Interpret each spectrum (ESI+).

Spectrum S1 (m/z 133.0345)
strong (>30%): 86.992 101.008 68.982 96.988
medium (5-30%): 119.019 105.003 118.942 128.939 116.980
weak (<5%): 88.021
Reads as magnesium adduct ion (MgC3H9O4+). Retention time: 18.2 min.

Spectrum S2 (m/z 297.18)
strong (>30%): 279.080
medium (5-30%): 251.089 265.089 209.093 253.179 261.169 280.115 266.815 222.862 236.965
Reads as siloxane background ion. This scan alone may not settle the call. Retention time: 14.2 min.

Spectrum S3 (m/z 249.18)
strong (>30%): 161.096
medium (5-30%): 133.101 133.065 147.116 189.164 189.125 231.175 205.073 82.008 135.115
Formula: undetermined. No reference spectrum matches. Retention time: 14.2 min.

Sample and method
Acquired on: LTQ Orbitrap XL
Preparation in this study: LC-HRMS/MS on LTQ Orbitrap XL, positive electrospray ionization mode.
Study design: Non-target screening of polar organic contaminants in Swiss wastewater effluent using high resolution MS/MS.
Material: wastewater effluent
Method: positive mode, LTQ Orbitrap XL
Data set: Characterising Swiss Wastewater with HR-MS/MS 2014
